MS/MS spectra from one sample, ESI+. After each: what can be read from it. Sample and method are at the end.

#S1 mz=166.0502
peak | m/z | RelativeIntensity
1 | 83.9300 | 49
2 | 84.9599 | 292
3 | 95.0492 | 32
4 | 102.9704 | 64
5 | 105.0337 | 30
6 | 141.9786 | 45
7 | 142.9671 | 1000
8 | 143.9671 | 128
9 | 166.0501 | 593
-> Tentative composition C8H8NO3+. Some main peaks are unassigned, so the spectrum may be mixed. RT 0.0 min.

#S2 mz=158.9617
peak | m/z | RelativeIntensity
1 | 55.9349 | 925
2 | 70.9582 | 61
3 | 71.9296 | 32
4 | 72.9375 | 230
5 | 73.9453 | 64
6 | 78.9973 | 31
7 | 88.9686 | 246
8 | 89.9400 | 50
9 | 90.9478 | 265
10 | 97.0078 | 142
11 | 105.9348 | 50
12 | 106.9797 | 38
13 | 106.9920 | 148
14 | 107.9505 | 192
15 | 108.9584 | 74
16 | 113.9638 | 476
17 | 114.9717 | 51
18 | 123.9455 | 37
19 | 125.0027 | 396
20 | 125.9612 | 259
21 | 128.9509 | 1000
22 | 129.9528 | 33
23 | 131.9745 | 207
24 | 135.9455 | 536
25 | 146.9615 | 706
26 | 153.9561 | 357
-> Likely inorganic or metal-containing ion. RT 0.1 min.

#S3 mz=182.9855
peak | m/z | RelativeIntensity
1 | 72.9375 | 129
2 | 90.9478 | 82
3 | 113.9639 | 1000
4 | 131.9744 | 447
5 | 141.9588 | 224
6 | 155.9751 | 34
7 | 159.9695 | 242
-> Likely inorganic or metal-containing ion. RT 0.1 min.

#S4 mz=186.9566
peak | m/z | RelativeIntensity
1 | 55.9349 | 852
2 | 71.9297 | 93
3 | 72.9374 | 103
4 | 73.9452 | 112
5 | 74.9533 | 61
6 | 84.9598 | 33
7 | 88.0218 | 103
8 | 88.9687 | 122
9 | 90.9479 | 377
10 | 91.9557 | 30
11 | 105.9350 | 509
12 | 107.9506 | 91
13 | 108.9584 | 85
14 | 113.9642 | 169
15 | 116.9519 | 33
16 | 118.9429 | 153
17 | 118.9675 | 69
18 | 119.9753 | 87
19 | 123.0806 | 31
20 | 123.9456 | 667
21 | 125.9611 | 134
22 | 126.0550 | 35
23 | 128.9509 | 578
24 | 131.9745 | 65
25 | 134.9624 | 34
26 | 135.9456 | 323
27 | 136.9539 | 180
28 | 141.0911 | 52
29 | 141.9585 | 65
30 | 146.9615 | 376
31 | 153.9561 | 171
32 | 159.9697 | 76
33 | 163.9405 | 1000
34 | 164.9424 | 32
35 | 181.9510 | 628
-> Likely inorganic or metal-containing ion. RT 0.1 min.

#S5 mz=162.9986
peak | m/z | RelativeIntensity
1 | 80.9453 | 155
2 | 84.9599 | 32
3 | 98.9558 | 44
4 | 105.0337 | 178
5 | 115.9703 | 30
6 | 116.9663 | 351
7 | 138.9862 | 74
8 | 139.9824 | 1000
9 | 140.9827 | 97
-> Likely inorganic or metal-containing ion. RT 0.1 min.

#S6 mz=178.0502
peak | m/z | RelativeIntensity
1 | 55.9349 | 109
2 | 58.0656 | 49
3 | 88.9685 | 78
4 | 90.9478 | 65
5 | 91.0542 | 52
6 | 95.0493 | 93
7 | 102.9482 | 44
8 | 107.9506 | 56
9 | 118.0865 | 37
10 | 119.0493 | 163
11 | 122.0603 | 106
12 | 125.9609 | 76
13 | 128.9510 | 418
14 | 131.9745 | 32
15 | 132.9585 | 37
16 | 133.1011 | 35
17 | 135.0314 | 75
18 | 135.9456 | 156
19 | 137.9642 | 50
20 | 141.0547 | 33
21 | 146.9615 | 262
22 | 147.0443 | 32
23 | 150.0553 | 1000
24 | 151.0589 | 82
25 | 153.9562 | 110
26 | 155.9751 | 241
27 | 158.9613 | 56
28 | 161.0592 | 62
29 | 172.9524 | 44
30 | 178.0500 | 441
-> Tentative composition C9H8NO3+. RT 0.1 min.

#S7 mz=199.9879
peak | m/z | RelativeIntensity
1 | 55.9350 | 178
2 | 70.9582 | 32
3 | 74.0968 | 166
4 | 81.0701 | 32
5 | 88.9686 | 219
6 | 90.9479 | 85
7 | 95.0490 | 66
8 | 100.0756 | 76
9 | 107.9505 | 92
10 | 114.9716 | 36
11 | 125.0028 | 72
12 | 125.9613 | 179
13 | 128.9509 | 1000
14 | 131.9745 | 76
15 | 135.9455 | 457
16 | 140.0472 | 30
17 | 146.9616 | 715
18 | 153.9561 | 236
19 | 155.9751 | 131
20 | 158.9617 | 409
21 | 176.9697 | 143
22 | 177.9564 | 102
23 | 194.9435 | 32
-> Likely inorganic or metal-containing ion. RT 0.1 min.

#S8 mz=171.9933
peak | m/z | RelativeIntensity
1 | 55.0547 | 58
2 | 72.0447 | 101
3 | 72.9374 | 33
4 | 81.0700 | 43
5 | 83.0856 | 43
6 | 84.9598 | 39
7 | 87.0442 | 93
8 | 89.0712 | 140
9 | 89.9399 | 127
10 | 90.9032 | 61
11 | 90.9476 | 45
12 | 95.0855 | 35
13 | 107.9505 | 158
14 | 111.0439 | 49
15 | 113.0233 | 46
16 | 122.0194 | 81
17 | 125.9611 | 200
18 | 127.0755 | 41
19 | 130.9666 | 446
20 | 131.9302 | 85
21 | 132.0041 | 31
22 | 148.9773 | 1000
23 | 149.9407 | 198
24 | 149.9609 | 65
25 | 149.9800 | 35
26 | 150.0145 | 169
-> Likely inorganic or metal-containing ion. RT 0.1 min.

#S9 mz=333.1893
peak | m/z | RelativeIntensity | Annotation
1 | 105.0335 | 87 | C7H5O+
2 | 149.0601 | 1000 | C9H9O2+
3 | 150.0634 | 107 | 
4 | 333.1882 | 800 | precursor
-> Tentative composition C14H30NaO7+. This ion alone may not settle the call. RT 0.1 min.

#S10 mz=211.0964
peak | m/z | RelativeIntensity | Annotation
1 | 80.9482 | 52 | 
2 | 105.0336 | 606 | C7H5O+
3 | 106.0372 | 43 | 
4 | 149.0600 | 1000 | C9H9O2+
5 | 150.0631 | 112 | 
-> Tentatively 2-(2-Hydroxyethoxy)ethyl benzoate, O=C(OCCOCCO)c1ccccc1 or a related isomer (C11H14O4, [M+H]+). RT 0.1 min.
Chance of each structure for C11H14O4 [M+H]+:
- 44% 2-(2-Hydroxyethoxy)ethyl benzoate, O=C(OCCOCCO)c1ccccc1
- 56% other

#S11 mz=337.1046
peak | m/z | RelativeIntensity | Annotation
1 | 53.8929 | 54 | 
2 | 71.0492 | 60 | C4H7O+
3 | 83.0493 | 116 | C5H7O+
4 | 87.0443 | 147 | C4H7O2+
5 | 87.9175 | 66 | 
6 | 101.0605 | 93 | C5H9O2+
7 | 115.0754 | 93 | C6H11O2+
8 | 138.1726 | 57 | 
9 | 337.1043 | 1000 | precursor
-> [M+Na]+ of C18H18O5, probably Diethylene glycol dibenzoate, O=C(OCCOCCOC(=O)c1ccccc1)c1ccccc1. This ion alone may not settle the call. RT 0.1 min.

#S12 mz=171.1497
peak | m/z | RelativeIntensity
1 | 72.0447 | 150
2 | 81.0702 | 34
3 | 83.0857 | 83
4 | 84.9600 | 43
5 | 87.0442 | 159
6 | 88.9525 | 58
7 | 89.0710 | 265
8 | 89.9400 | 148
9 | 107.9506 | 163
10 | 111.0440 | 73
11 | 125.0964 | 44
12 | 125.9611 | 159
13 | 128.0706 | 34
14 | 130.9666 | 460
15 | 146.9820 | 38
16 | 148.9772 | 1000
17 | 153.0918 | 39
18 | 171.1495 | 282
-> Tentative composition C9H19N2O+. Some main peaks are unassigned, so the spectrum may be mixed. RT 0.1 min.

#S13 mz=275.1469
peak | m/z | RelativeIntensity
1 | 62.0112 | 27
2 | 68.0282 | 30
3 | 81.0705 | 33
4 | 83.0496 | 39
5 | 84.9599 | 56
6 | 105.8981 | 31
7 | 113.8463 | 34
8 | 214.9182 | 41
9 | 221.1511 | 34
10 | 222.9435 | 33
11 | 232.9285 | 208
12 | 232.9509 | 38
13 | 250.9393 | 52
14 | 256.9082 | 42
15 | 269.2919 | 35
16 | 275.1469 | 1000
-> The ion is C11H24NaO6+. This ion alone may not settle the call. RT 0.2 min.

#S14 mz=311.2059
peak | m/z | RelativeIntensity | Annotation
1 | 55.0548 | 43 | C4H7+
2 | 57.0341 | 59 | C3H5O+
3 | 59.0498 | 236 | C3H7O+
4 | 67.0547 | 38 | 
5 | 71.0495 | 298 | C4H7O+
6 | 80.9484 | 140 | 
7 | 81.0700 | 60 | C6H9+
8 | 82.9451 | 56 | 
9 | 83.0494 | 1000 | C5H7O+
10 | 85.0647 | 41 | C5H9O+
11 | 87.0442 | 216 | C4H7O2+
12 | 99.0442 | 56 | C5H7O2+
13 | 100.9152 | 39 | 
14 | 101.0599 | 174 | C5H9O2+
15 | 106.9506 | 44 | 
16 | 109.0656 | 34 | 
17 | 121.0289 | 51 | C7H5O2+
18 | 127.0757 | 204 | C7H11O2+
19 | 129.0911 | 128 | C7H13O2+
20 | 141.0913 | 188 | C8H13O2+
21 | 159.1020 | 70 | C8H15O3+
22 | 218.9839 | 49 | 
23 | 233.8071 | 33 | 
24 | 240.9538 | 136 | 
25 | 241.9531 | 122 | 
26 | 242.9507 | 122 | 
27 | 258.9642 | 332 | 
28 | 259.9643 | 139 | 
29 | 260.9617 | 223 | 
30 | 274.0926 | 33 | 
31 | 276.1074 | 43 | 
32 | 276.9744 | 40 | 
33 | 286.9587 | 50 | 
34 | 288.9556 | 49 | 
35 | 306.9663 | 153 | 
36 | 311.2064 | 50 | precursor
-> Tentative composition C14H31O7+. RT 0.2 min.
Chance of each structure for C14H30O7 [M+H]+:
- 14% CC(O)COCC(CO)(COCC(C)O)COCC(C)O
- 86% other

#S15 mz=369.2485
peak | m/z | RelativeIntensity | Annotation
1 | 52.0786 | 53 | 
2 | 57.0340 | 53 | C3H5O+
3 | 59.0496 | 347 | C3H7O+
4 | 69.0340 | 231 | C4H5O+
5 | 71.0494 | 109 | C4H7O+
6 | 81.0696 | 56 | C6H9+
7 | 83.0494 | 1000 | C5H7O+
8 | 85.0286 | 274 | C4H5O2+
9 | 85.0648 | 90 | C5H9O+
10 | 87.0440 | 117 | C4H7O2+
11 | 90.9767 | 365 | 
12 | 96.9220 | 52 | 
13 | 97.0288 | 89 | C5H5O2+
14 | 99.0438 | 61 | C5H7O2+
15 | 101.0600 | 83 | C5H9O2+
16 | 104.9919 | 92 | 
17 | 120.0033 | 71 | 
18 | 121.0037 | 50 | 
19 | 127.0391 | 48 | C6H7O3+
20 | 127.0755 | 302 | C7H11O2+
21 | 141.0910 | 204 | C8H13O2+
22 | 143.0192 | 81 | C2H7O7+
23 | 159.1014 | 63 | C8H15O3+
24 | 172.9666 | 114 | 
25 | 190.9780 | 273 | 
26 | 202.9571 | 206 | 
27 | 203.0393 | 90 | 
28 | 220.9673 | 229 | 
29 | 240.9549 | 297 | 
30 | 243.9656 | 55 | 
31 | 249.0458 | 190 | 
32 | 253.0410 | 52 | 
33 | 265.1411 | 52 | 
34 | 280.9754 | 294 | 
35 | 281.9770 | 86 | 
36 | 292.9755 | 74 | 
-> Tentative composition C17H37O8+. RT 0.2 min.
Chance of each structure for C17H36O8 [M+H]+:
- 38% OCCCOCC(COCCCO)(COCCCO)COCCCO
- 9% pentaerythritol propoxylate (5/4 PO/OH), CC(O)COCC(COCC(C)O)(COCC(C)O)COCC(C)O
- 5% CCC(O)COCC(OC)C(O)C(O)C(COCC(CC)OC)OC
- 48% other

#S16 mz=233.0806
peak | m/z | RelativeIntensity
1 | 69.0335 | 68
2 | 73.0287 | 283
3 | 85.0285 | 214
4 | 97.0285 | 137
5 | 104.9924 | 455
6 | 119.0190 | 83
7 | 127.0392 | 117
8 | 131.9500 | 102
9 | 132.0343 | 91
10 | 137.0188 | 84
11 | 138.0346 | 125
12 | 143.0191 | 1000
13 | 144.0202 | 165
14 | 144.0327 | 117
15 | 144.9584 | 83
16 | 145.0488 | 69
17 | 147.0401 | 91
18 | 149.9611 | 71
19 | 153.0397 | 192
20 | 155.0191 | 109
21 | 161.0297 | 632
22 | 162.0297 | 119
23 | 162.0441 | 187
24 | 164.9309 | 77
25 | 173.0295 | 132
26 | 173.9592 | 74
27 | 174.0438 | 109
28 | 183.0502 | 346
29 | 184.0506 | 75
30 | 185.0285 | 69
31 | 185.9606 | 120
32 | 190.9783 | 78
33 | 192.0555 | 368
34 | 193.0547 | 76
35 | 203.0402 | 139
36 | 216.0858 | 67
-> Small ions: 127.0392 C6H7O3+, 85.0285 C4H5O2+, 73.0287 C3H5O2+. RT 0.2 min.

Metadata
Source: Homo sapiens
Mass spectrometer: Q Exactive
Extract: ethanol-water (9:1)
Method: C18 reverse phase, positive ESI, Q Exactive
Material: arm skin swab
Time: day 2
